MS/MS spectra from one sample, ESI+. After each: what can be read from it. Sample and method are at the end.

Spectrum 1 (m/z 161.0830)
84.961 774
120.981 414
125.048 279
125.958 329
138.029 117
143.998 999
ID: Best ion formula, uncertain: C8H9N4+. Some main peaks are unassigned, so the spectrum may be mixed. Elutes at 4.3 min.

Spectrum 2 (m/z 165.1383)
95.087 135 C7H11+ (C3H6N2 lost)
96.082 196 C6H10N+ (C4H7N lost)
97.084 89
111.115 478
138.128 999 C9H16N+ (HCN lost)
157.146 80
165.138 119 C10H17N2+ (precursor)
ID: Ion C10H17N2+, likely [M+H]+ of C10H16N2; structure open. Confidence 0.84. Elutes at 4.3 min.
Structure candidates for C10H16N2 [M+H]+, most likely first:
2,5-diisocyano-2,4-dimethylhexane, [C-]#[N+]C(C)C(C)CC(C)(C)[N+]#[C-], p=8%
2,5-diisocyano-2,5-dimethylhexane, [C-]#[N+]C(C)(C)CCC(C)(C)[N+]#[C-], p=5%
other, p=87%

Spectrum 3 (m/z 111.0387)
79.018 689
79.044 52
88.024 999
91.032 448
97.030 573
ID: Mass differences fit HF to 91.032. Elutes at 4.1 min.

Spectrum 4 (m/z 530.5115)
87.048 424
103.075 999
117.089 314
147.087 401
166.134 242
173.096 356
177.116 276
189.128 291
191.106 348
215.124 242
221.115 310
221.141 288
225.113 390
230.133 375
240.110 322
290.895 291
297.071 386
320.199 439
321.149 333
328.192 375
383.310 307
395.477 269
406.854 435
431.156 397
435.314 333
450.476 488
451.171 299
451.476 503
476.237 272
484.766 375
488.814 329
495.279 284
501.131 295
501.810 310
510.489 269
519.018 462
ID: Candidate ion formulas, none certain: C32H68NO4+ (score 0.10, explains 33%). Elutes at 4.2 min.

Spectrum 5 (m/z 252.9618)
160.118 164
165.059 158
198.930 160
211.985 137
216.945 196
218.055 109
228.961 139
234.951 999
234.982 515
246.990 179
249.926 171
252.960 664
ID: Reads as inorganic or metal-containing ion. This scan alone may not settle the call. Confidence 0.76. Elutes at 4.0 min.

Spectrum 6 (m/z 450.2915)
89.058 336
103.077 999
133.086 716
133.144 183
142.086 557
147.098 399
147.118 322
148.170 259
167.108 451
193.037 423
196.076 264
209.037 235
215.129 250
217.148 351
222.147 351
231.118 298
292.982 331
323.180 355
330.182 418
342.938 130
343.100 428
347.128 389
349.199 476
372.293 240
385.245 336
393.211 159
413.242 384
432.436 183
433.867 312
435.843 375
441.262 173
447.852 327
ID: Small ions: 133.144 C5H17N4+, 89.058 C4H9O2+. Elutes at 4.3 min.

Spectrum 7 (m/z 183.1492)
97.974 224
109.104 155
111.115 790 C8H15+ (C2H4N2O lost)
121.100 160 C9H13+ (CH6N2O lost)
138.129 530 C9H16N+ (CH3NO lost)
139.131 264
141.959 200
162.008 138
165.138 995 C10H17N2+ (H2O lost)
165.190 75
166.140 341
183.150 999 C10H19N2O+ (precursor)
ID: Best ion formula, uncertain: C10H19N2O+. Confidence 0.74. Elutes at 4.3 min.

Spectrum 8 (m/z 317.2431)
146.081 60 C6H12NO3+ (C10H21NO lost)
189.084 41
198.186 922 C12H24NO+ (C4H9NO3 lost)
199.189 156
203.115 40
238.119 38
254.881 48
317.244 999 C16H33N2O4+ (precursor)
ID: Best ion formula, uncertain: C16H33N2O4+. This scan alone may not settle the call. Confidence 0.81. Elutes at 3.9 min.

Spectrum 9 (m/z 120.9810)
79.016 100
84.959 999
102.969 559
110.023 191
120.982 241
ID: Reads as inorganic or metal-containing ion. This scan alone may not settle the call. Confidence 0.76. Elutes at 3.9 min.

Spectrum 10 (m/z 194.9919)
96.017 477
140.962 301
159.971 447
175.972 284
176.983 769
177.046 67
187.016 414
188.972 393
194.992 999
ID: The ion is C6H4NaO6+. This scan alone may not settle the call. Elutes at 4.1 min.

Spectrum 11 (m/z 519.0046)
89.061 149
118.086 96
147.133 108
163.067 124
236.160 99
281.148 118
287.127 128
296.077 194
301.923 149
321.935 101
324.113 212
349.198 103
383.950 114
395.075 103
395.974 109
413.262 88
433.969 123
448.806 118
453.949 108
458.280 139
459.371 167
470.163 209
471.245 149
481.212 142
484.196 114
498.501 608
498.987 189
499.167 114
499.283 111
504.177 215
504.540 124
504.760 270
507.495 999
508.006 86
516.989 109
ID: Small ions: 118.086 C5H12NO2+, 89.061 C4H9O2+. Elutes at 4.0 min.

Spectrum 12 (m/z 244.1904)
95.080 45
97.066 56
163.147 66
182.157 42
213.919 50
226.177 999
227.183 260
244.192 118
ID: Best ion formula, uncertain: C13H26NO3+. This scan alone may not settle the call. Elutes at 4.1 min.

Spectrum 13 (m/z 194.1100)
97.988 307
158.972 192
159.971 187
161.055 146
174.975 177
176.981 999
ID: Reads as inorganic or metal-containing ion. This scan alone may not settle the call. Confidence 0.78. Elutes at 4.2 min.

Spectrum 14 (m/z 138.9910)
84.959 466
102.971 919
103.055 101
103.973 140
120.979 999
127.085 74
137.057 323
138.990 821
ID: Likely calcium adduct ion: CaCH7O5+. Confidence 0.79. Elutes at 4.0 min.

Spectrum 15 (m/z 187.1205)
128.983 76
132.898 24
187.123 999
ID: Best ion formula, uncertain: C10H16N2Na+. Another ion of the same compound would help confirm this. Elutes at 4.3 min.

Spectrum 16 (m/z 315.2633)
105.034 86 C7H5O+
211.142 58
211.210 79
212.200 999 C13H26NO+ (C4H9NO2 lost)
212.229 70
213.190 84
213.212 59
230.005 113
233.948 84
238.097 74
253.928 103
270.139 124
276.150 102
306.014 61
313.152 89
313.206 68
ID: The ion is C17H35N2O3+. This scan alone may not settle the call. Confidence 0.96. Elutes at 4.0 min.
Structure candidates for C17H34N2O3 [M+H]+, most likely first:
2-[3-(decanoylamino)propyl-dimethylazaniumyl]acetate, CCCCCCCCCC(=O)NCCC[N+](C)(C)CC(=O)[O-], p=48%
other, p=52%

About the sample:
Organism or sample type: Homo sapiens
MS platform: maXis
Study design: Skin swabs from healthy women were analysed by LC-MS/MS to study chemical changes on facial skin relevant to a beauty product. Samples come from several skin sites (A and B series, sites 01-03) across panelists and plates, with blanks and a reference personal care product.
Material: facial skin swab
Method: C18 reverse phase, ESI positive, maXis
Clinical group: healthy
Extract: ethanol-water 1:1
Data set: Shiseido skin samples
